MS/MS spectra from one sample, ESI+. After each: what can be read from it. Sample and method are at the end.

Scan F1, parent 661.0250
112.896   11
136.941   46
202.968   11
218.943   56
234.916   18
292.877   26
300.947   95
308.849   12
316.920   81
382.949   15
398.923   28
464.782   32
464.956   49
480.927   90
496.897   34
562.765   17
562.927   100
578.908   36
Reads as inorganic or metal-containing ion. (p = 0.80). RT 24 s.

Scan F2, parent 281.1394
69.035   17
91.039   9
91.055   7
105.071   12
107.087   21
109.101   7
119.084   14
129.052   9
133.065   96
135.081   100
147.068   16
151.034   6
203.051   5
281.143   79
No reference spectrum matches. No confident formula. Fragments with one fitting formula: 109.101 C8H13+, 107.087 C8H11+, 105.071 C8H9+, 91.055 C7H7+, 91.039 C3H7O3+. RT 50 s.

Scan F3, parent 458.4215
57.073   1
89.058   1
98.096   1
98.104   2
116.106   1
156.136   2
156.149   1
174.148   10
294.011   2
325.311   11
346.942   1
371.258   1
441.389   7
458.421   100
Ion formula probably C27H56NO4+. This scan alone may not settle the call. RT 322 s.

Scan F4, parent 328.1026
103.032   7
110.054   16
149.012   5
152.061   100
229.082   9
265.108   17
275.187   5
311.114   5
The ion is C14H18NO8+. Another ion of the same compound would help confirm this. RT 20 s.

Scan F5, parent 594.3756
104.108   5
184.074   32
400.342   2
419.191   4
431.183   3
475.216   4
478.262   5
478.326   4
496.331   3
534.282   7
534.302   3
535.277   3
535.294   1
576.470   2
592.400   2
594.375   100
A weak lead: PC 21:1;O, C29H56NO9P, [M+H]+. (p = 0.51). RT 111 s.
Annotated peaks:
104.108: C5H14NO+
184.074: C5H15NO4P+
400.342: C23H46NO4+
594.375: precursor

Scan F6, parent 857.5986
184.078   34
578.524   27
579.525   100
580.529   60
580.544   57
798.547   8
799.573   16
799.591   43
Likely the lipid PC 38:5;O2 (C46H82NO10P, [M+NH4]+). (p = 0.72). RT 341 s.
Annotated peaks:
580.529: C36H70NO4+
799.573: C44H82NO9P+•
799.591: C45H84O9P+ loss of CH2N2O

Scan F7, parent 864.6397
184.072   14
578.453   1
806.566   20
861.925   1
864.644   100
A weak lead: PC 40:2, C48H92NO8P, [M+Na]+. Another ion of the same compound would help confirm this. (p = 0.60). RT 474 s.
Annotated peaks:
806.566: C44H82NNaO8P+ loss of C4H10
864.644: precursor

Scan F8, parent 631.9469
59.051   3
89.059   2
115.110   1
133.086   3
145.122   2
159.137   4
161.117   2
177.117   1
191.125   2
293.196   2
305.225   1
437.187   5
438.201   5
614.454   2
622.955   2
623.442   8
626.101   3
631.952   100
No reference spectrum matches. No confident formula. Fragments with one fitting formula: 89.059 C4H9O2+. RT 55 s.

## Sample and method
Sample origin: Homo sapiens
Time: baseline
Material: serum
Method: positive mode
Treatment: before aromatase inhibitor therapy
Clinical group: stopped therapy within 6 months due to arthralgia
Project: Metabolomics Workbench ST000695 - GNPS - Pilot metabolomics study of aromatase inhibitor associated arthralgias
